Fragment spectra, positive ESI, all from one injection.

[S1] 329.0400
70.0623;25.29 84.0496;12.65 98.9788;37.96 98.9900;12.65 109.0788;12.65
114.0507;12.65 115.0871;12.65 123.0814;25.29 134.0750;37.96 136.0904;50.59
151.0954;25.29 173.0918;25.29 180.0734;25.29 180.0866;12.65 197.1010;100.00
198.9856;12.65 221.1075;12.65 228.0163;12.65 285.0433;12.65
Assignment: Ion formula C10H14N2NaO7S+; adduct and structure open. Another ion of the same compound would help confirm this. The spectrum may be mixed. It comes off at 7.5 min.

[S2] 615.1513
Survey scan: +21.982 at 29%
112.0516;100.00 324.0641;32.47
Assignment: Likely CMP-N-acetyl-beta-neuraminate, CC(=O)NC1C(O)CC(OP(=O)(O)OCC2OC(n3ccc(N)nc3=O)C(O)C2O)(C(=O)O)OC1C(O)C(O)CO (C20H31N4O16P, [M+H]+). Class: Pyrimidine nucleotides. (p = 0.79). It comes off at 7.5 min.
Possible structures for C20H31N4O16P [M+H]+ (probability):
  CMP-N-acetyl-beta-neuraminate, CC(=O)NC1C(O)CC(OP(=O)(O)OCC2OC(n3ccc(N)nc3=O)C(O)C2O)(C(=O)O)OC1C(O)C(O)CO 0.79
  something else 0.21

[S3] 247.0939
70.0658;27.88[C4H8N+] 72.0857;16.74 83.0682;5.58 84.0444;11.16[C4H6NO+] 84.0805;5.58
88.0723;5.58 113.0714;5.58 115.0599;5.58 116.0614;5.58 116.0705;5.58
119.0353;11.16[C5H3N4+] 124.0811;11.16 136.0625;100.00[C5H6N5+] 148.0569;5.58 148.0672;5.58
202.0679;5.58 230.0750;5.58
Assignment: Ion formula C10H11N6O2+; adduct and structure open. A better scan would help confirm this. (p = 0.92). It comes off at 7.5 min.
Possible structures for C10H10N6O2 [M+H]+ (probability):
  Nc1ncnc2c1ncn2C1CCC(=O)NC1=O (in silico) 0.08
  O=C1CCC(C(=O)Nc2ncnc3nc[nH]c23)N1 (in silico) 0.04
  something else 0.88

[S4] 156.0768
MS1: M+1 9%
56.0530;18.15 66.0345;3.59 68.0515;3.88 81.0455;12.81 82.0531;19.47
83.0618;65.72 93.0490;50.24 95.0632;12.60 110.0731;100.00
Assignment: Tentative composition C6H10N3O2+. The call may need more than this one scan. It comes off at 7.5 min.

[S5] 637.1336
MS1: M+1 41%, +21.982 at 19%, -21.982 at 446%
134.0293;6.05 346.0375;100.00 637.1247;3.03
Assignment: Likely CMP-N-acetyl-beta-neuraminate, CC(=O)NC1C(O)CC(OP(=O)(O)OCC2OC(n3ccc(N)nc3=O)C(O)C2O)(C(=O)O)OC1C(O)C(O)CO (C20H31N4O16P, [M+Na]+). Class: Pyrimidine nucleotides. (p = 0.79). It comes off at 7.5 min.
Possible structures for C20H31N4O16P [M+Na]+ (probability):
  CMP-N-acetyl-beta-neuraminate, CC(=O)NC1C(O)CC(OP(=O)(O)OCC2OC(n3ccc(N)nc3=O)C(O)C2O)(C(=O)O)OC1C(O)C(O)CO 0.79
  something else 0.21

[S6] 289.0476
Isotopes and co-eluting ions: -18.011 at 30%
60.0569;20.00 70.0623;39.99 111.0764;20.00 112.0159;39.99 140.0115;79.98
140.0165;39.99[C6H6NOS+] 158.0253;79.98 158.0835;20.00 167.9995;20.00 175.1165;20.00
186.0220;100.00[C7H8NO3S+] 197.0418;39.99 215.0502;20.00 243.0217;39.99 243.0458;39.99
Assignment: C10H13N2O6S+; most likely C10H14N2O7S as [M+H-H2O]+. No structure assigned. Class: Carboxylic acids and derivatives. Another ion of the same compound would help confirm this. (p = 0.86). It comes off at 7.5 min.

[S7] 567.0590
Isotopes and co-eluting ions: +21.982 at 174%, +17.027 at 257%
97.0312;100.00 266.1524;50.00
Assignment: Tentative composition C15H25N2O17P2+. A better scan would help confirm this. It comes off at 7.5 min.

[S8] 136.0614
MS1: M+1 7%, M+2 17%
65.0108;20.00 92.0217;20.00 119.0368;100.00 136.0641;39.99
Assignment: Ion formula C5H6N5+; adduct and structure open. It comes off at 7.5 min.

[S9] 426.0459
97.0284;7.43[C5H5O2+] 136.0608;100.00
Assignment: C11H17N5O9PS+; most likely C11H16N5O9PS as [M+H]+. No structure assigned. (p = 0.86). It comes off at 7.5 min.
Possible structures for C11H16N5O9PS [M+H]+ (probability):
  CS(=O)(=O)OP(=O)(O)OCC1OC(n2cnc3c(N)ncnc32)C(O)C1O (in silico) 0.19
  Nc1ncnc2c1ncn2C1OC(COP(=O)(O)CS(=O)(=O)O)C(O)C1O 0.04
  something else 0.77

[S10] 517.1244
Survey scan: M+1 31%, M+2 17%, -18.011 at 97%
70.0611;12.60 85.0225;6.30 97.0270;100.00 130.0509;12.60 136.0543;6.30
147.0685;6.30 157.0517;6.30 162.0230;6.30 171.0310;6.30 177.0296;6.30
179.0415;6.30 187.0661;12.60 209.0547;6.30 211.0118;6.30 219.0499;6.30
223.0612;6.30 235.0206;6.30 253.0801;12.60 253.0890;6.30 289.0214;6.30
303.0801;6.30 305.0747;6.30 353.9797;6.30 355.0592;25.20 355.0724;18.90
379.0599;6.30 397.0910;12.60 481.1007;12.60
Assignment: Mass differences fit 2 H2O to 481.1007, C6H10O5 to 355.0724. Formula: undetermined. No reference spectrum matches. It comes off at 7.5 min.

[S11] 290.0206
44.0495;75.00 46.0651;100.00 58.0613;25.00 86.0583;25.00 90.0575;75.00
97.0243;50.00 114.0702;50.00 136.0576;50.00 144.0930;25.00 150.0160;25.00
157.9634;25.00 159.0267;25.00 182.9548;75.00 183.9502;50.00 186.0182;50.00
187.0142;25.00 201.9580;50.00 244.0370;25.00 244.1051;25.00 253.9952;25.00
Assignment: Low-mass fragments fit 46.0651 C2H8N+, 44.0495 C2H6N+. Formula: undetermined. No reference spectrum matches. The spectrum may be mixed. It comes off at 7.5 min.

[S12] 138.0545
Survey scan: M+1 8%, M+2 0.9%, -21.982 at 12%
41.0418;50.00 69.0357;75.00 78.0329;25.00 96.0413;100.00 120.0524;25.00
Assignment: Ion formula C7H8NO2+; adduct and structure open. Some main peaks are unassigned, so the spectrum may be mixed. It comes off at 7.6 min.

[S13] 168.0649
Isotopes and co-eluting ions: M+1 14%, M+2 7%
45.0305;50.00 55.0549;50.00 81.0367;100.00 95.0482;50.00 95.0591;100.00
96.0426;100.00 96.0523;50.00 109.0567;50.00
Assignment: Ion formula C8H10NO3+; adduct and structure open. Another ion of the same compound would help confirm this. Some main peaks are unassigned, so the spectrum may be mixed. It comes off at 7.6 min.

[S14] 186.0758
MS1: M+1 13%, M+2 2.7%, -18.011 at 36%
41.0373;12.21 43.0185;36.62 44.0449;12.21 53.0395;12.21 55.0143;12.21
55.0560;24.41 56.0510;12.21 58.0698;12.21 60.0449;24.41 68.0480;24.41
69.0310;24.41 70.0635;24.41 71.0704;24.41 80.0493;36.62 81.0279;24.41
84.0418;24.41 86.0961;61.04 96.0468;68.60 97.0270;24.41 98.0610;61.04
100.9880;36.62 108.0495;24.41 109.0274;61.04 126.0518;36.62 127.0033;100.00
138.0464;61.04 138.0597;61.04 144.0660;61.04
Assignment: Ion formula C8H12NO4+; adduct and structure open. It comes off at 7.6 min.

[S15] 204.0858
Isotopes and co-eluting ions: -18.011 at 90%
42.0325;3.59 43.0195;9.39 53.0385;11.13[C4H5+] 55.0508;4.48 56.0478;12.74
56.0520;4.48 60.0438;6.38[C2H6NO+] 68.0492;15.88[C4H6N+] 69.0357;19.92 70.0646;22.08[C4H8N+]
71.0633;4.46 72.0427;7.22 80.0467;14.84 81.0329;22.40[C5H5O+] 82.0633;6.15
83.0144;4.82 84.0431;33.91[C4H6NO+] 85.0276;4.48[C4H5O2+] 96.0454;100.00[C5H6NO+] 97.0298;36.35
98.0624;29.59 99.0445;9.01[C5H7O2+] 108.0407;7.48 109.0259;18.98 116.0720;4.76
126.0533;37.35[C6H8NO2+ loss of C2H6O3] 138.0547;92.29[C7H8NO2+ loss of CH6O3] 144.0643;28.42[C6H10NO3+ loss of C2H4O2]
Assignment: Ion formula C8H14NO5+; adduct and structure open. Class: Organooxygen compounds. A better scan would help confirm this. (p = 0.98). It comes off at 7.6 min.

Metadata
Sample origin: Homo sapiens
Acquired on: ABI Sciex 6600 TripleTOF
Study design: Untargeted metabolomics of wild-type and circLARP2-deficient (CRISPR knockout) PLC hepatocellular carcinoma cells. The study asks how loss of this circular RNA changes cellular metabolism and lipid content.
Material: Cultured cells
Strain: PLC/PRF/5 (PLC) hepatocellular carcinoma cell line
Genotype: wild type
This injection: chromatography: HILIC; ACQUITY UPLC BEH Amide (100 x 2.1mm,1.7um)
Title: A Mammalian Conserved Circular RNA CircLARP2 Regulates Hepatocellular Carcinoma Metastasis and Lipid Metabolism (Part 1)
